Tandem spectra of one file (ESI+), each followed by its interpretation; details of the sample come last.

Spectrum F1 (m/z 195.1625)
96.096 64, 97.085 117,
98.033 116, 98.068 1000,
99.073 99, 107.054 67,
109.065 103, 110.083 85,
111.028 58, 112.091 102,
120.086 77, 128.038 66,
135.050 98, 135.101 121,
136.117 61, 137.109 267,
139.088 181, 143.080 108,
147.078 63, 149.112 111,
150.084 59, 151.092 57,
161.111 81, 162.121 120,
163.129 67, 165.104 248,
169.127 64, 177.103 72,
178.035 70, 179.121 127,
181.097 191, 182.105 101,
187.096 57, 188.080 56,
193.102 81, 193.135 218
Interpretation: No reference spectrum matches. Formula: undetermined. By mass alone: 137.109 C8H13N2+. Retention time: 53 s.

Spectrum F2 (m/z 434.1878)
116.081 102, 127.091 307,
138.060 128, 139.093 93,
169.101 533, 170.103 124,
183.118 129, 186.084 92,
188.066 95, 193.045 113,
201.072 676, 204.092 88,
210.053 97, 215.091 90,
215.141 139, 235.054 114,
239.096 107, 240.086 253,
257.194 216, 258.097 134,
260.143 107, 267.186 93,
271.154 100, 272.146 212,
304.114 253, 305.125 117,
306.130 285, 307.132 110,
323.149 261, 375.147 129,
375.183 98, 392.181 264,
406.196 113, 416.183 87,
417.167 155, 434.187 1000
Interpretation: C17H32N5O4S2+; most likely C17H31N5O4S2 as [M+H]+. No structure assigned. This scan alone may not settle the call. Retention time: 30 s.
Peak formulas, by exact mass: 116.081 = C4H10N3O+; 138.060 = C4H12NO2S+; 169.101 = C13H13+; 188.066 = C6H10N3O4+; 201.072 = C13H13S+; 204.092 = C6H14N5OS+; 215.141 = C13H17N3+•; 235.054 = C11H11N2O2S+; 239.096 = C10H15N4OS+; 260.143 = C11H22N3O2S+; 267.186 = C10H27N4O2S+; 272.146 = C11H20N4O4+•; 305.125 = C14H25O3S2+; 306.130 = C12H24N3O2S2+; 323.149 = C16H25N3S2+•; 392.181 = C15H30N5O3S2+; 406.196 = C16H32N5O3S2+; 434.187 = precursor

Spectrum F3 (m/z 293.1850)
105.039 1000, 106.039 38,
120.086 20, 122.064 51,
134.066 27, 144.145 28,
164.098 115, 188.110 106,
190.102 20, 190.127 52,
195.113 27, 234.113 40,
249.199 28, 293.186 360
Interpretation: Tentative composition C16H25N2O3+. Some main peaks are unassigned, so the spectrum may be mixed. Retention time: 66 s.

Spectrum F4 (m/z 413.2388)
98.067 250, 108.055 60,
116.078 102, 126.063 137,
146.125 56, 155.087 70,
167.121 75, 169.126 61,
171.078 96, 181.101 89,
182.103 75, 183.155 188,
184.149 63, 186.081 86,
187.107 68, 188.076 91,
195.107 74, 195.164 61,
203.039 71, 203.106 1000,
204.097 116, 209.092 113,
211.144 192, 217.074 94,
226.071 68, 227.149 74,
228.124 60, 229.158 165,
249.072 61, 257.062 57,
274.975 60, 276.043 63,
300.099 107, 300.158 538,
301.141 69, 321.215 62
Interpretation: Tentative composition C19H33N4O6+. Retention time: 49 s.
Peak formulas, by exact mass: 108.055 = C5H6N3+; 181.101 = C14H13+; 182.103 = C6H16NO5+; 187.107 = C8H15N2O3+; 204.097 = C7H14N3O4+; 209.092 = C10H13N2O3+; 211.144 = C11H19N2O2+; 226.071 = C10H12NO5+; 227.149 = C10H19N4O2+; 228.124 = C11H18NO4+

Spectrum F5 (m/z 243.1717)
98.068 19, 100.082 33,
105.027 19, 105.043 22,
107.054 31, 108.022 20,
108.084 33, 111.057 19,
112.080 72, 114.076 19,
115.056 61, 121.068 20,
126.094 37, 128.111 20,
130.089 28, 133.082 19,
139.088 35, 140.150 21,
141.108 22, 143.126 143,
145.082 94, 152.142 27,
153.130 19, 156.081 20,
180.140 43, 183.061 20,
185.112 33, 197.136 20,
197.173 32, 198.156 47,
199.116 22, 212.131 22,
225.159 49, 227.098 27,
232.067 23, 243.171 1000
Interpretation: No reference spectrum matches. Formula: undetermined. Mass differences fit CH5N to 212.131. Retention time: 134 s.

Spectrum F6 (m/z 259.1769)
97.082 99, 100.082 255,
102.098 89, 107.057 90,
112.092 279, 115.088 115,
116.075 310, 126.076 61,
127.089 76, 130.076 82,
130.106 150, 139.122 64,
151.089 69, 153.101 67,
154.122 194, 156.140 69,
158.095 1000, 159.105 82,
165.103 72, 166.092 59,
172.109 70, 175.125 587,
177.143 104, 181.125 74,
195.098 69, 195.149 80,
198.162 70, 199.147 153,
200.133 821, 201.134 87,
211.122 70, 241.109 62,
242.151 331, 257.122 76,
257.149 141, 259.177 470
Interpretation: C11H23N4O3+; most likely C11H22N4O3 as [M+H]+. No structure assigned. Some main peaks are unassigned, so the spectrum may be mixed. Retention time: 42 s.

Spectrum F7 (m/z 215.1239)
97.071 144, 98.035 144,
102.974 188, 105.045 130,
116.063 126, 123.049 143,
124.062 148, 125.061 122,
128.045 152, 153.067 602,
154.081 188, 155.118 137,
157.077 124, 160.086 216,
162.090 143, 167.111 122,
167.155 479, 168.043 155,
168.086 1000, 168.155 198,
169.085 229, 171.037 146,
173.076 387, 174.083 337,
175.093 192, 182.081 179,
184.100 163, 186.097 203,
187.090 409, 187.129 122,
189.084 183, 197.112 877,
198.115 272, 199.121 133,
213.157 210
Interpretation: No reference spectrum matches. Formula: undetermined. Mass differences fit CO to 187.129, C3H9NO2 to 124.062. By mass alone: 167.155 C10H19N2+. Retention time: 128 s.

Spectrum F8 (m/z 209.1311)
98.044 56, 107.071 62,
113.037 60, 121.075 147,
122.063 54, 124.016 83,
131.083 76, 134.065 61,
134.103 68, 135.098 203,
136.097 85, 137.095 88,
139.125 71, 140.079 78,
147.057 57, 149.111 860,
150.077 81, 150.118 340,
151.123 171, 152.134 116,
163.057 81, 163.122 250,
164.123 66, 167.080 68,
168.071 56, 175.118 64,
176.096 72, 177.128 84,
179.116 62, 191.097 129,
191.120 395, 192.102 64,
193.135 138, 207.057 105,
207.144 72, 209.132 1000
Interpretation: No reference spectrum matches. Formula: undetermined. Mass differences fit C2H4O2 to 149.111. Retention time: 42 s.

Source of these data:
Source given for the study: animalia
MS platform: maXis
Preparation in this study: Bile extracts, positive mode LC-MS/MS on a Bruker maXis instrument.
Method: positive mode LC-MS/MS, maXis
Material: bile
Data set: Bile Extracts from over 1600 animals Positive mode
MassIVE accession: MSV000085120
